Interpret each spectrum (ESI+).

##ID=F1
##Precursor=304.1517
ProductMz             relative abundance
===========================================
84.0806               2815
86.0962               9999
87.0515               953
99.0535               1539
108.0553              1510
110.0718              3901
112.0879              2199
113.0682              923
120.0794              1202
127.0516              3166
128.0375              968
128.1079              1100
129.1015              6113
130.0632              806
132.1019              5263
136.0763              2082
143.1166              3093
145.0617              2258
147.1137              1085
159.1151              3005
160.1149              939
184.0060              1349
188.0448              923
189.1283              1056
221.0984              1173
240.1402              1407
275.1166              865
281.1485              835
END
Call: Tentative composition C12H22N3O6+. A better scan would help confirm this. Confidence 0.87. RT = 109 s.
Ranked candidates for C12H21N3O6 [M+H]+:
  Asp-Gly-Leu, CC(C)CC(NC(=O)CNC(=O)C(N)CC(=O)O)C(=O)O, p=5%
  Gly-Asp-Ile, CCC(C)C(NC(=O)C(CC(=O)O)NC(=O)CN)C(=O)O, p=4%
  Asp-Gly-Ile, CCC(C)C(NC(=O)CNC(=O)C(N)CC(=O)O)C(=O)O, p=4%
  other, p=87%
Assigned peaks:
  188.0448 C9H6N3O2+
  147.1137 C6H15N2O2+
  145.0617 C5H9N2O3+
  136.0763 C8H10NO+
  132.1019 C6H14NO2+
  129.1015 C6H13N2O+
  128.1079 C7H14NO+
  110.0718 C5H8N3+
  108.0553 C5H6N3+
  86.0962 C5H12N+
  84.0806 C5H10N+

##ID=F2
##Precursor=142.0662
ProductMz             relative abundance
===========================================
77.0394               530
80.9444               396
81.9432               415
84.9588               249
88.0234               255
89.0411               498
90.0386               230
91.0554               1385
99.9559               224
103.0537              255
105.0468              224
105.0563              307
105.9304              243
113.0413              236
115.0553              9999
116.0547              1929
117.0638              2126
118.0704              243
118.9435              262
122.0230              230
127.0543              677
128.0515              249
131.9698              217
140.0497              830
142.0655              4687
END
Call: Mass differences fit HCN to 115.0553. Low-mass fragments fit 127.0543 C10H7+. No formula scored well. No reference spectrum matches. RT = 123 s

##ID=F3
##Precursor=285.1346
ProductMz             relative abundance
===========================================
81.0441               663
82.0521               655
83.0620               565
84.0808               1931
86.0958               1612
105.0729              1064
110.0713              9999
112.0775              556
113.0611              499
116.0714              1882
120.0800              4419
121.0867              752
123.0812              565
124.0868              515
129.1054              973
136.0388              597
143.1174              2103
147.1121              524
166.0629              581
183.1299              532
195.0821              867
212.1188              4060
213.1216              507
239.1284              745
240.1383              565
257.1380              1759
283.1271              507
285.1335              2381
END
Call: Tentatively CYCLO(-HIS-PHE), O=C1NC(Cc2cnc[nH]2)C(=O)NC1Cc1ccccc1 or a related isomer (C15H16N4O2, [M+H]+). Confidence 0.59. RT = 110 s.
Ranked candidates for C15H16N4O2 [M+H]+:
  CYCLO(-HIS-PHE), O=C1NC(Cc2cnc[nH]2)C(=O)NC1Cc1ccccc1, p=59%
  other, p=41%
Assigned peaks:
  239.1284 C14H15N4+
  212.1188 C13H14N3+
  136.0388 C7H6NO2+
  124.0868 C6H10N3+
  123.0812 C8H11O+
  120.0800 C8H10N+
  116.0714 C5H10NO2+
  110.0713 C5H8N3+
  86.0958 C5H12N+
  84.0808 C5H10N+
  81.0441 C4H5N2+

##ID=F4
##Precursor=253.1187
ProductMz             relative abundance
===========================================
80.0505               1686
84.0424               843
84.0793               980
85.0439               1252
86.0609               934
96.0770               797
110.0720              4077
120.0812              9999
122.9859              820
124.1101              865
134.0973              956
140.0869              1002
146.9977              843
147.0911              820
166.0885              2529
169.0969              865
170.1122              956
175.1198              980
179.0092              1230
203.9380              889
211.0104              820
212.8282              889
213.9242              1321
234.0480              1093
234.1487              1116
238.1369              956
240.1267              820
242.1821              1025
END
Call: Tentative composition C12H17N2O4+. Confidence 0.55. RT = 123 s.
Ranked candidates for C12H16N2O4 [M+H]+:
  Ser-phe, NC(CO)C(=O)NC(Cc1ccccc1)C(=O)O, p=15%
  H-Phe-Ser-OH, NC(Cc1ccccc1)C(=O)NC(CO)C(=O)O, p=7%
  other, p=78%
Assigned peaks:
  169.0969 C8H13N2O2+
  147.0911 C9H11N2+
  134.0973 C9H12N+
  120.0812 C8H10N+
  86.0609 C4H8NO+

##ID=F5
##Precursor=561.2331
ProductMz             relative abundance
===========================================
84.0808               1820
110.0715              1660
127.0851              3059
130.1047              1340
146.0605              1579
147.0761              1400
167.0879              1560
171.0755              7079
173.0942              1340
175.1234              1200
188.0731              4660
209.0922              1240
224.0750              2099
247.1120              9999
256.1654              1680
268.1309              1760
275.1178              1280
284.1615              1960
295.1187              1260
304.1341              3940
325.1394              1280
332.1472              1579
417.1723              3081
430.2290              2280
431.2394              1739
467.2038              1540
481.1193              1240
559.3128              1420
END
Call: Tentatively phosphoramidon, CC(C)CC(NP(=O)(O)OC1OC(C)C(O)C(O)C1O)C(=O)NC(Cc1c[nH]c2ccccc12)C(=O)O or a related isomer (C23H34N3O10P, [M+NH4]+). A better scan would help confirm this. Confidence 0.51. RT = 123 s.
Ranked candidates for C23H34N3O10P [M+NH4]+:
  phosphoramidon, CC(C)CC(NP(=O)(O)OC1OC(C)C(O)C(O)C1O)C(=O)NC(Cc1c[nH]c2ccccc12)C(=O)O, p=51%
  other, p=49%
Assigned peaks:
  417.1723 C13H30N4O9P+
  268.1309 C10H23NO5P+
  256.1654 C12H22N3O3+
  209.0922 C10H13N2O3+
  175.1234 C11H15N2+
  171.0755 C7H11N2O3+
  147.0761 C5H11N2O3+
  146.0605 C9H8NO+
  110.0715 C5H8N3+
  84.0808 C5H10N+

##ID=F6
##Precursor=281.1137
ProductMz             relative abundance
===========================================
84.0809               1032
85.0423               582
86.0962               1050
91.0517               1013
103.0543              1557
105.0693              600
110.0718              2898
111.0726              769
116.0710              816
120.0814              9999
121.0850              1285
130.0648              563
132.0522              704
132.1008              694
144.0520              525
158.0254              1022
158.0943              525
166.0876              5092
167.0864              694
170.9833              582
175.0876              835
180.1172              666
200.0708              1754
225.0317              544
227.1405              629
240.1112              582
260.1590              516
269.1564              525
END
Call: Tentatively Asp-Phe, NC(CC(=O)O)C(=O)NC(Cc1ccccc1)C(=O)O or a related isomer (C13H16N2O5, [M+H]+). Confidence 0.56. RT = 125 s.
Ranked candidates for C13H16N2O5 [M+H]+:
  Asp-Phe, NC(CC(=O)O)C(=O)NC(Cc1ccccc1)C(=O)O, p=56%
  H-phe-asp-oh, NC(Cc1ccccc1)C(=O)NC(CC(=O)O)C(=O)O, p=14%
  beta-aspartyl-phenylalanine, NC(CC(=O)NC(Cc1ccccc1)C(=O)O)C(=O)O, p=6%
  other, p=24%
Assigned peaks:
  200.0708 C12H10NO2+
  175.0876 C10H11N2O+
  130.0648 C9H8N+
  120.0814 C8H10N+
  116.0710 C5H10NO2+
  105.0693 C8H9+
  103.0543 C8H7+
  86.0962 C5H12N+
  84.0809 C5H10N+

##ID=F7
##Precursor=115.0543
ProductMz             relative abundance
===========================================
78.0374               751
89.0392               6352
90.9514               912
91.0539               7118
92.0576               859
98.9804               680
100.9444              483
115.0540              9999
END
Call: Ion formula C9H7+; adduct and structure open. Possibly formed in the source. RT = 120 s

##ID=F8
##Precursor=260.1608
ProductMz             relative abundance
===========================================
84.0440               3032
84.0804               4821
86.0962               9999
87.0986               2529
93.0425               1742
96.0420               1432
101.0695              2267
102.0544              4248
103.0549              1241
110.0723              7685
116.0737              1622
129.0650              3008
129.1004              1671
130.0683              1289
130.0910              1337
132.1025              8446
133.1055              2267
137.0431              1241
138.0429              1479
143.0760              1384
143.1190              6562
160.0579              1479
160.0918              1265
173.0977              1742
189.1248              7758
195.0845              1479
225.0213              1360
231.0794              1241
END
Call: Likely formula C11H21N3O4 ([M+H]+, ion C11H22N3O4+). RT = 113 s

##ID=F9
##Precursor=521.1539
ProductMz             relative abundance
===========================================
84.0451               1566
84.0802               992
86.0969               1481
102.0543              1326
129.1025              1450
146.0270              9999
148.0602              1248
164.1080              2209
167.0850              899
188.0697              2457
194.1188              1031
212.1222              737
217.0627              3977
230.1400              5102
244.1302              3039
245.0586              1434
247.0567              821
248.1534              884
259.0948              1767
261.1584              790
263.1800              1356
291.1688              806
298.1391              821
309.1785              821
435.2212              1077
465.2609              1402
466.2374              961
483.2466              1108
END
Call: Tentative composition C19H29N4O11S+. Confidence 0.58. RT = 120 s.
Assigned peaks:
  298.1391 C13H20N3O5+
  291.1688 C16H23N2O3+
  261.1584 C15H21N2O2+
  259.0948 C7H19N2O6S+
  230.1400 C11H20NO4+
  212.1222 C10H18N3S+
  188.0697 C11H10NO2+
  148.0602 C5H10NO4+
  146.0270 C5H8NO2S+
  129.1025 C6H13N2O+
  102.0543 C4H8NO2+
  86.0969 C5H12N+
  84.0802 C5H10N+
  84.0451 C4H6NO+

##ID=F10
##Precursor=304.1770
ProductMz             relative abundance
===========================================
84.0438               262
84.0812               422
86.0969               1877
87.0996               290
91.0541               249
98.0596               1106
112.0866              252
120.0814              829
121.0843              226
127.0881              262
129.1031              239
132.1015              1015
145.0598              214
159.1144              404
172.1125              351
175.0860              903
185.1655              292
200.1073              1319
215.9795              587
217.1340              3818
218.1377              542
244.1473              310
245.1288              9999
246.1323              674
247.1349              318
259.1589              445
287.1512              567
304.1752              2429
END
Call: [M+H]+ of C15H21N5O2; probably N=C(N)NCCCC1NC(=O)C(Cc2ccccc2)NC1=O or a near isomer. Confidence 0.74. RT = 114 s.
Ranked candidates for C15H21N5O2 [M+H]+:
  N=C(N)NCCCC1NC(=O)C(Cc2ccccc2)NC1=O, p=74%
  other, p=26%
Assigned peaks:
  304.1752 C15H22N5O2+ precursor
  287.1512 C15H19N4O2+
  245.1288 C14H17N2O2+
  217.1340 C13H17N2O+
  200.1073 C13H14NO+
  175.0860 C10H11N2O+
  132.1015 C6H14NO2+
  120.0814 C8H10N+
  98.0596 C5H8NO+
  86.0969 C5H12N+
  84.0812 C5H10N+

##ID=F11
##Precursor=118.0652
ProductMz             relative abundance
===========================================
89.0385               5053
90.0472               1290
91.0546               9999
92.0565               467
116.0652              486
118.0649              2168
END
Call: Ion formula C8H8N+; adduct and structure open. A better scan would help confirm this. Confidence 0.93. RT = 116 s.
Assigned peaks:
  118.0649 C8H8N+ precursor
  91.0546 C7H7+
  90.0472 C7H6+•
  89.0385 C7H5+

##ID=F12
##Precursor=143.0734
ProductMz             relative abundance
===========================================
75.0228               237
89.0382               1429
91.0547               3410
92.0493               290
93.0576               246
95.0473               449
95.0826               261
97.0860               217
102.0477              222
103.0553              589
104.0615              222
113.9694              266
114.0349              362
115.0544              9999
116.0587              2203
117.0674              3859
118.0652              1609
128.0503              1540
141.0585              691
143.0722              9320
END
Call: Low-mass fragments fit 128.0503 C9H6N+, 115.0544 C9H7+, 89.0382 C7H5+. No formula scored well. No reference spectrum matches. RT = 118 s

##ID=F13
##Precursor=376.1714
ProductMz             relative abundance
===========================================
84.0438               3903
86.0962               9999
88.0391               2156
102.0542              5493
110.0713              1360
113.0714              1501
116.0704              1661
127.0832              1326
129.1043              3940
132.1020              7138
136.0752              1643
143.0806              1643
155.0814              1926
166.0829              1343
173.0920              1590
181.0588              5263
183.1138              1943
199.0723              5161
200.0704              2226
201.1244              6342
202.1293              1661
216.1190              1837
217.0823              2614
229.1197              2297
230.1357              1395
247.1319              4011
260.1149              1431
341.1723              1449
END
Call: Tentative composition C15H26N3O8+. Confidence 0.53. RT = 111 s.
Ranked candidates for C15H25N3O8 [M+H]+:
  Glu-Asp-Leu, CC(C)CC(NC(=O)C(CC(=O)O)NC(=O)C(N)CCC(=O)O)C(=O)O, p=15%
  Asp-Glu-Leu, CC(C)CC(NC(=O)C(CCC(=O)O)NC(=O)C(N)CC(=O)O)C(=O)O, p=8%
  Glu-Asp-Ile, CCC(C)C(NC(=O)C(CC(=O)O)NC(=O)C(N)CCC(=O)O)C(=O)O, p=6%
  Asp-Glu-Ile, CCC(C)C(NC(=O)C(CCC(=O)O)NC(=O)C(N)CC(=O)O)C(=O)O, p=6%
  other, p=65%
Assigned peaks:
  260.1149 C14H16N2O3+•
  247.1319 C13H17N3O2+•
  229.1197 C13H15N3O+•
  217.0823 C8H13N2O5+
  201.1244 C9H17N2O3+
  200.0704 C12H10NO2+
  199.0723 C8H11N2O4+
  183.1138 C9H15N2O2+
  173.0920 C7H13N2O3+
  166.0829 C4H12N3O4+
  155.0814 C7H11N2O2+
  143.0806 C6H11N2O2+
  136.0752 C8H10NO+
  132.1020 C6H14NO2+
  116.0704 C5H10NO2+
  113.0714 C5H9N2O+
  110.0713 C5H8N3+
  102.0542 C4H8NO2+
  88.0391 C3H6NO2+
  86.0962 C5H12N+
  84.0438 C4H6NO+

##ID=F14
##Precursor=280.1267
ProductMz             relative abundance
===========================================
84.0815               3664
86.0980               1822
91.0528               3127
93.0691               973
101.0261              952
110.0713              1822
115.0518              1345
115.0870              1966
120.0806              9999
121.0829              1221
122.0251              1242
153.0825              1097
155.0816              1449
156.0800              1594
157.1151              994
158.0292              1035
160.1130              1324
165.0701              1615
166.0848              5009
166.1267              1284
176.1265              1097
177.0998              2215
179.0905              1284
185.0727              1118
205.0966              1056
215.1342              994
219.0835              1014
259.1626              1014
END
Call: Low-mass fragments fit 120.0806 C8H10N+, 115.0870 C5H11N2O+, 93.0691 C7H9+, 84.0815 C5H10N+. No formula scored well. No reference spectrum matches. RT = 122 s

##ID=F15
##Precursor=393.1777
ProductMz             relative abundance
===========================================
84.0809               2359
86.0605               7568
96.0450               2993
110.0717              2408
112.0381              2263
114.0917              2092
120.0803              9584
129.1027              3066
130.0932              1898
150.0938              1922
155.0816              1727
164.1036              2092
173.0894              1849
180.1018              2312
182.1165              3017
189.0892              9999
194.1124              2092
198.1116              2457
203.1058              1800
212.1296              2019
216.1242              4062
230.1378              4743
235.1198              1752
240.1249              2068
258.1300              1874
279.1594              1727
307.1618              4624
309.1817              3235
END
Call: Tentative composition C18H25N4O6+. A better scan would help confirm this. Confidence 0.75. RT = 124 s.
Assigned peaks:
  309.1817 C16H25N2O4+
  240.1249 C15H16N2O+•
  235.1198 C11H15N4O2+
  230.1378 C11H20NO4+
  216.1242 C10H18NO4+
  212.1296 C14H16N2+•
  203.1058 C13H15O2+
  198.1116 C10H16NO3+
  194.1124 C6H16N3O4+
  189.0892 C10H11N3O+•
  180.1018 C10H14NO2+
  164.1036 C5H14N3O3+
  155.0816 C7H11N2O2+
  129.1027 C6H13N2O+
  120.0803 C8H10N+
  114.0917 C6H12NO+
  110.0717 C5H8N3+
  96.0450 C5H6NO+
  86.0605 C4H8NO+
  84.0809 C5H10N+

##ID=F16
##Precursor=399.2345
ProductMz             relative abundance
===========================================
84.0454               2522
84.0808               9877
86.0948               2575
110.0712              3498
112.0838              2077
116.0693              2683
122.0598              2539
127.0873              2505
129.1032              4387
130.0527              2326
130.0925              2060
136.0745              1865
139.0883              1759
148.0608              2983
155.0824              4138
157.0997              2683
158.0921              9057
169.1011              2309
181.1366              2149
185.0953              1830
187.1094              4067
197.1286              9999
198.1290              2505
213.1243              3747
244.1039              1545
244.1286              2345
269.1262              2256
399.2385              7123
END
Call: Low-mass fragments fit 169.1011 C13H13+, 158.0921 C6H12N3O2+, 127.0873 C6H11N2O+, 84.0808 C5H10N+. No formula scored well. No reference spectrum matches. RT = 113 s

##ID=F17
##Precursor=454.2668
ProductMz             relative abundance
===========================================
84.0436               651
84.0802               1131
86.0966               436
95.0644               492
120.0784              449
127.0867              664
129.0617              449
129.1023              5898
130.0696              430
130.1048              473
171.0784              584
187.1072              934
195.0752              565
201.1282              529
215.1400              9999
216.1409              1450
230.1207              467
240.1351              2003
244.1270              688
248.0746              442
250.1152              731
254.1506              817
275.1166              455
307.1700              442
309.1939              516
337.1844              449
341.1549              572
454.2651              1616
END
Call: Likely formula C21H35N5O6 ([M+H]+, ion C21H36N5O6+). Confidence 0.89. RT = 111 s.
Ranked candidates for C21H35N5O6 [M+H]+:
  CC(C)C(NC(=O)C1CCCN1C(=O)C(CCCCN)NC(=O)C1CCC(=O)N1)C(=O)O (in silico), p=22%
  other, p=78%
Assigned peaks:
  454.2651 C21H36N5O6+ precursor
  254.1506 C12H20N3O3+
  250.1152 C7H16N5O5+
  240.1351 C11H18N3O3+
  215.1400 C10H19N2O3+
  201.1282 C14H17O+
  187.1072 C8H15N2O3+
  129.1023 C6H13N2O+
  127.0867 C6H11N2O+
  86.0966 C5H12N+
  84.0802 C5H10N+
  84.0436 C4H6NO+

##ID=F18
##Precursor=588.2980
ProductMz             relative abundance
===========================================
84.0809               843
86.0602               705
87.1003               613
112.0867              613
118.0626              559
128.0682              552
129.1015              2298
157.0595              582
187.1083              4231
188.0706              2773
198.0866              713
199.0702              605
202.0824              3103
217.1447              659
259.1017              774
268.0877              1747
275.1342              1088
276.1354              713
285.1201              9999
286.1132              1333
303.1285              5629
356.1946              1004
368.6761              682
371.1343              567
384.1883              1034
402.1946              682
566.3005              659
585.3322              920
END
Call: Tentative composition C24H42N7O10+. A better scan would help confirm this. Confidence 0.64. RT = 120 s.
Assigned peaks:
  402.1946 C11H28N7O9+
  371.1343 C17H23O9+
  285.1201 C11H17N4O5+
  275.1342 C10H19N4O5+
  259.1017 C8H19O9+
  198.0866 C8H12N3O3+
  188.0706 C11H10NO2+
  187.1083 C8H15N2O3+
  129.1015 C6H13N2O+
  112.0867 C5H10N3+
  86.0602 C4H8NO+
  84.0809 C5H10N+

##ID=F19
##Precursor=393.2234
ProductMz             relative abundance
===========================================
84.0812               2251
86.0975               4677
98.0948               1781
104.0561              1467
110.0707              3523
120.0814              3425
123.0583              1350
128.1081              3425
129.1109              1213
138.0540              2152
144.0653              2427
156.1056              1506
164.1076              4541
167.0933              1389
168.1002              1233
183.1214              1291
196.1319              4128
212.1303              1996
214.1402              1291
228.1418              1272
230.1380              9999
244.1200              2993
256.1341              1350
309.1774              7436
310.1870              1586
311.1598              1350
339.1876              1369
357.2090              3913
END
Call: Tentative composition C17H33N2O8+. A better scan would help confirm this. Confidence 0.73. RT = 109 s.
Assigned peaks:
  311.1598 C15H23N2O5+
  310.1870 C13H28NO7+
  244.1200 C14H16N2O2+•
  230.1380 C11H20NO4+
  212.1303 C14H16N2+•
  167.0933 C9H13NO2+•
  164.1076 C10H14NO+
  144.0653 C6H10NO3+
  138.0540 C7H8NO2+
  120.0814 C8H10N+
  84.0812 C5H10N+

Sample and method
Source given for the study: multiple bacteria species
Mass spectrometer: maXis
Study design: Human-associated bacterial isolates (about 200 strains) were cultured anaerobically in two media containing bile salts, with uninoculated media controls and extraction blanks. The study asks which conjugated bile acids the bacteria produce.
Run details: medium: reinforced clostridial medium with bile salts; method: polar C18 reverse phase, positive ESI, maXis Q-ToF; time: 72 h anaerobic incubation; extract: methanol; strain: Bifidobacterium sp. 12_1_47BFAA; material: bacterial culture
Title: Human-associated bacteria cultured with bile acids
